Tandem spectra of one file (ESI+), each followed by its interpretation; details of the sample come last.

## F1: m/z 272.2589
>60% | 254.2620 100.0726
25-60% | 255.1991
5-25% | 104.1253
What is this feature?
Ion formula C16H34NO2+; adduct and structure open. A better scan would help confirm this. Some main peaks are unassigned, so the spectrum may be mixed. Eluted at 5.5 min.

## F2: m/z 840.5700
>60% | 277.2171 [C18H29O2+] 133.0864 [C6H13O3+]
25-60% | 233.1908 [C16H25O+] 177.1128 [C8H17O4+]
5-25% | 259.2064 [C18H27O+] 175.0971 [C8H15O4+] 165.0915 [C10H13O2+] 147.0809 [C10H11O+] 131.0707 [C6H11O3+] 121.0651 [C8H9O+]
Annotation?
C42H82NO15+; most likely C42H78O15 as [M+NH4]+. No structure assigned. Confidence 0.90. Eluted at 5.4 min.
Possible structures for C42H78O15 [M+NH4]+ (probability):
Triton X-100.14, CC(C)(C)CC(C)(C)c1ccc(OCCOCCOCCOCCOCCOCCOCCOCCOCCOCCOCCOCCOCCOCCO)cc1, p=0.45
CCCCCCCCc1ccc(OCCOCCOCCOCCOCCOCCOCCOCCOCCOCCOCCOCCOCCOCCO)cc1, p=0.15
none of these, p=0.40

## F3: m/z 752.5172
>60% | 277.2170 [C18H29O2+] 233.1907 [C16H25O+] 133.0863 [C6H13O3+]
25-60% | 177.1127 [C8H17O4+]
5-25% | 259.2065 [C18H27O+] 209.1180 [C12H17O3+] 165.0915 [C10H13O2+] 147.0809 [C10H11O+] 131.0707 [C6H11O3+] 121.0651 [C8H9O+]
What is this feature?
[M+NH4]+ of C38H70O13; a weak lead is CC(C)(C)CC(C)(C)c1ccc(OCCOCCOCCOCCOCCOCCOCCOCCOCCOCCOCCOCCO)cc1 or something close to it. Confidence 0.51. Eluted at 5.5 min.
Possible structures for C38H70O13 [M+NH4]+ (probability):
CC(C)(C)CC(C)(C)c1ccc(OCCOCCOCCOCCOCCOCCOCCOCCOCCOCCOCCOCCO)cc1, p=0.42
CCCCCCCCc1ccc(OCCOCCOCCOCCOCCOCCOCCOCCOCCOCCOCCOCCO)cc1, p=0.17
none of these, p=0.41

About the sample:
Sample origin: Homo sapiens
Acquired on: LTQ Velos ETD
Material: blood plasma
Method: LC-MS/MS lipidomics, positive mode
Title: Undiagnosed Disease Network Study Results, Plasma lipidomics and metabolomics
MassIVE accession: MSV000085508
